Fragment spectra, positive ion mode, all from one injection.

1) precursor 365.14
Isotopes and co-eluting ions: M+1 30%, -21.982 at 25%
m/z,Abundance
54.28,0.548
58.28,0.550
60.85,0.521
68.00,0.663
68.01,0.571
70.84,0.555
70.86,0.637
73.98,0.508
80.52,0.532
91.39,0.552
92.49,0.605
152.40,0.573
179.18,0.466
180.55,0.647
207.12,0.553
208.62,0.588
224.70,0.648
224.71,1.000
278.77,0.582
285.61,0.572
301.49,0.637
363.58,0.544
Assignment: Tentative composition C20H22NaO5+. This ion alone may not settle the call. Retention 531 s. Energy setting: 30.

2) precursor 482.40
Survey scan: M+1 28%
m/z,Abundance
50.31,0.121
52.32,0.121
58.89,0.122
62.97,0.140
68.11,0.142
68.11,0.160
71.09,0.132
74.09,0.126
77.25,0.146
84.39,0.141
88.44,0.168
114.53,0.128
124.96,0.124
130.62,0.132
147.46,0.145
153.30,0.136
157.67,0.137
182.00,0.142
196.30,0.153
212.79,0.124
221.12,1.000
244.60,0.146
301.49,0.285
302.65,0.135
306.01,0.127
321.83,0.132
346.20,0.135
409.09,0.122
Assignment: Ion formula C25H56NO7+; adduct and structure open. A better scan would help confirm this. Retention 567 s. Energy setting: 30.

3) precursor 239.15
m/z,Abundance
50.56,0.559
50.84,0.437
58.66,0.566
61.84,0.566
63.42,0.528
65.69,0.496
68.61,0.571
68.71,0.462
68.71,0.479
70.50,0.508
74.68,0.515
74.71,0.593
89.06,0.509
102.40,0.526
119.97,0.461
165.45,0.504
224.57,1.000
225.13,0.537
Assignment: Ion formula C10H23O6+; adduct and structure open. A better scan would help confirm this. The spectrum may be mixed. Retention 515 s. Energy setting: 30.

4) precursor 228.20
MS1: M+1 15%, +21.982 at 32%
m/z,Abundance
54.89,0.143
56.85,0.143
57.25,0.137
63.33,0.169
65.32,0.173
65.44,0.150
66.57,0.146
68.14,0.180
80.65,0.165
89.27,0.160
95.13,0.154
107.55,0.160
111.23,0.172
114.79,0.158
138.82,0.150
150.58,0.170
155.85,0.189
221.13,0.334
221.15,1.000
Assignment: Ion formula C13H26NO2+; adduct and structure open. A better scan would help confirm this. Retention 529 s. Energy setting: 30.

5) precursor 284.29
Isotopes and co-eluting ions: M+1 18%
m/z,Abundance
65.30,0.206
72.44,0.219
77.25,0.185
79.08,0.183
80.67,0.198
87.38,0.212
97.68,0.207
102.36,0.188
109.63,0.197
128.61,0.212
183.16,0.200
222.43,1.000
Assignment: Tentative composition C18H38NO+. This ion alone may not settle the call. Retention 531 s. Energy setting: 30.

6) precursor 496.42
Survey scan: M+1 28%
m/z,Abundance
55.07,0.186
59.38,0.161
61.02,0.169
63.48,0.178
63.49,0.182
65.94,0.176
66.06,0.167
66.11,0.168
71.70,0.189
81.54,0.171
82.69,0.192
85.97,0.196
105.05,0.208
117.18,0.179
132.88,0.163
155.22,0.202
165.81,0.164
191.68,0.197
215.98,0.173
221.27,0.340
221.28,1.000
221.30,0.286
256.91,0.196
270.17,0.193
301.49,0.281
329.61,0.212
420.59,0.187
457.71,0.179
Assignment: Ion formula C26H58NO7+; adduct and structure open. A better scan would help confirm this. Retention 564 s. Energy setting: 30.

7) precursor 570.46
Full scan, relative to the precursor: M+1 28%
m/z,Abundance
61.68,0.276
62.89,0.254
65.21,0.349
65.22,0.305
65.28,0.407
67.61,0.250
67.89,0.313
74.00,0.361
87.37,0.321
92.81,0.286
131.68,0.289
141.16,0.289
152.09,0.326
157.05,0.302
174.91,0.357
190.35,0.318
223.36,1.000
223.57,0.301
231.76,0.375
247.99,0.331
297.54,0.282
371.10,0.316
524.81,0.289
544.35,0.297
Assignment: Ion formula C29H64NO9+; adduct and structure open. A better scan would help confirm this. Retention 573 s. Energy setting: 30.

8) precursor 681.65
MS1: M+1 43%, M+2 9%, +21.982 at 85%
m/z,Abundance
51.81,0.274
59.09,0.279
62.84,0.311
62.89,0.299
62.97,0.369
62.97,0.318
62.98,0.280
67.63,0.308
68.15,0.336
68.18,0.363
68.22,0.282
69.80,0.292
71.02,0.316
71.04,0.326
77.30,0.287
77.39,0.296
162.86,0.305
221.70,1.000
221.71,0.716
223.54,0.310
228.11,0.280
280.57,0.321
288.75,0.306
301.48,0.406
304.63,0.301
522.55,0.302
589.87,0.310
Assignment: Ion formula C42H85N2O4+; adduct and structure open. A better scan would help confirm this. Retention 566 s. Energy setting: 30.

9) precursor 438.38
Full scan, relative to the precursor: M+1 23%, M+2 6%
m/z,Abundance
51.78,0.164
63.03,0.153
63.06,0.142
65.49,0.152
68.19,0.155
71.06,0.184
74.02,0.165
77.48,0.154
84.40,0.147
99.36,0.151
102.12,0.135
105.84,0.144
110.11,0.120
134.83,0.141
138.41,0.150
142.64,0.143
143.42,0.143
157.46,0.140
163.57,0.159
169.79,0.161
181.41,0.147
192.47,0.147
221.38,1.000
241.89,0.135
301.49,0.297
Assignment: Ion formula C23H52NO6+; adduct and structure open. A better scan would help confirm this. Retention 522 s. Energy setting: 30.

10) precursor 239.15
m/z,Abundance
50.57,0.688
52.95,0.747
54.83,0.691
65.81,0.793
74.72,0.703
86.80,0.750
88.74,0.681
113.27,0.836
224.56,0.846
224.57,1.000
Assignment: Ion formula C10H23O6+; adduct and structure open. A better scan would help confirm this. The spectrum may be mixed. Retention 521 s. Energy setting: 30.

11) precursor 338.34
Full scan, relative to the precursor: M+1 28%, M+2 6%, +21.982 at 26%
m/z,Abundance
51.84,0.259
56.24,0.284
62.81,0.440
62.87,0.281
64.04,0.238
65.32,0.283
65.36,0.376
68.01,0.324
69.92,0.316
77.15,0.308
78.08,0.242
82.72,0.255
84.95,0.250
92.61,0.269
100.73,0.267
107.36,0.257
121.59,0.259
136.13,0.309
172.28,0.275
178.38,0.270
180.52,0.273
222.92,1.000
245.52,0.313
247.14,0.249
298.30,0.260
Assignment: Tentative composition C22H44NO+. A better scan would help confirm this. Retention 521 s. Energy setting: 30.

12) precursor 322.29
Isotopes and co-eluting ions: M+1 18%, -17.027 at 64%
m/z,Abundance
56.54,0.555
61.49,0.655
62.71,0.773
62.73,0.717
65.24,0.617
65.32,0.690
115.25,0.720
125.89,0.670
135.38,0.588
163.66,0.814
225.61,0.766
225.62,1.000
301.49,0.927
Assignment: Tentative composition C17H40NO4+. A better scan would help confirm this. Retention 526 s. Energy setting: 30.

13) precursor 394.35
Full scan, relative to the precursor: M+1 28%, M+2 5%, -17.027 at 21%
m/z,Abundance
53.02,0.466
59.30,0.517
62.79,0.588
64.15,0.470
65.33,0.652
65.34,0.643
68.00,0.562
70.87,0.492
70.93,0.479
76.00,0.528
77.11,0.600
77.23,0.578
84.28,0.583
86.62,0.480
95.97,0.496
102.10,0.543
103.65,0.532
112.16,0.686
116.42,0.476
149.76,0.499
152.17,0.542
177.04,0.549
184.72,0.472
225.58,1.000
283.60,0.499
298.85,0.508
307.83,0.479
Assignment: Ion formula C21H48NO5+; adduct and structure open. A better scan would help confirm this. Retention 564 s. Energy setting: 30.

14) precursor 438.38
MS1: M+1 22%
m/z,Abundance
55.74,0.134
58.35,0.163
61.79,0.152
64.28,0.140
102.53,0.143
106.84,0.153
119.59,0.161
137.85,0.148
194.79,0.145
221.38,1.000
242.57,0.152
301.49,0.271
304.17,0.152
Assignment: Ion formula C23H52NO6+; adduct and structure open. A better scan would help confirm this. Retention 516 s. Energy setting: 30.

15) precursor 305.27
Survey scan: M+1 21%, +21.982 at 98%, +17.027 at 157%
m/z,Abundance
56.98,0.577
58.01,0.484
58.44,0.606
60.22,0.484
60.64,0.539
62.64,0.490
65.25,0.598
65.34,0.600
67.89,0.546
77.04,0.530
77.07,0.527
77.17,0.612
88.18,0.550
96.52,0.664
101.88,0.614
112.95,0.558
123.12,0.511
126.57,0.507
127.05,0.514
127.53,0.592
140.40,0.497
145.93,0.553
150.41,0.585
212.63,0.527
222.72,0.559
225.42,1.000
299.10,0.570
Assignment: Ion formula C17H37O4+; adduct and structure open. A better scan would help confirm this. Retention 566 s. Energy setting: 30.

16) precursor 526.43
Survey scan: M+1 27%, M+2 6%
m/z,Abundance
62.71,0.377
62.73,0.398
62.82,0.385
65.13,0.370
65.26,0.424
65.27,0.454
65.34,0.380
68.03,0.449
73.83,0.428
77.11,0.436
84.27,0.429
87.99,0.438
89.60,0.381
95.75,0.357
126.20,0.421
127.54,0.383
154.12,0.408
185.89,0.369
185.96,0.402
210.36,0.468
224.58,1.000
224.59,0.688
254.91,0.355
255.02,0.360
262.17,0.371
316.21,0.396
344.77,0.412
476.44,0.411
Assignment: Ion formula C27H60NO8+; adduct and structure open. A better scan would help confirm this. Retention 556 s. Energy setting: 30.

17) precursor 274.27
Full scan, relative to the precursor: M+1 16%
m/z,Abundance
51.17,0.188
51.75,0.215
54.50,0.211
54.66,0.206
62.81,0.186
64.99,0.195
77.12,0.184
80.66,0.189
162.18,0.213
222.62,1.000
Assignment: Ion formula C16H36NO2+; adduct and structure open. A better scan would help confirm this. Retention 536 s. Energy setting: 30.

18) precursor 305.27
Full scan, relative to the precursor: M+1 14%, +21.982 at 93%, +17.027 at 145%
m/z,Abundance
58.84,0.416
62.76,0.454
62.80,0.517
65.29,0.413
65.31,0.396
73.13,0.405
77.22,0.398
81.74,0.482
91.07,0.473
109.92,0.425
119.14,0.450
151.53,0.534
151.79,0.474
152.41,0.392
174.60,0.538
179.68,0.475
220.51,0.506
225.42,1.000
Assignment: Ion formula C17H37O4+; adduct and structure open. A better scan would help confirm this. Retention 555 s. Energy setting: 30.

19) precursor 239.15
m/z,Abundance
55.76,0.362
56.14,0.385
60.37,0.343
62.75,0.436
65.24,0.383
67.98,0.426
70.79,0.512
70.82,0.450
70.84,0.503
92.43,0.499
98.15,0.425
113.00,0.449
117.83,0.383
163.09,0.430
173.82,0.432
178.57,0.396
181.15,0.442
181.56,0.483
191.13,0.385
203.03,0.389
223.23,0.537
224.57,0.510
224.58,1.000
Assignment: Ion formula C10H23O6+; adduct and structure open. A better scan would help confirm this. The spectrum may be mixed. Retention 532 s. Energy setting: 30.

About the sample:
Instrument: Thermo Q Exactive HF-X Orbitrap
Run type: pooled QC
Method: reversed phase C30, polarity switching
Run details: material: Blood (plasma); sample source: Plasma VLDL Fraction; sec fraction: QC Pool
Study: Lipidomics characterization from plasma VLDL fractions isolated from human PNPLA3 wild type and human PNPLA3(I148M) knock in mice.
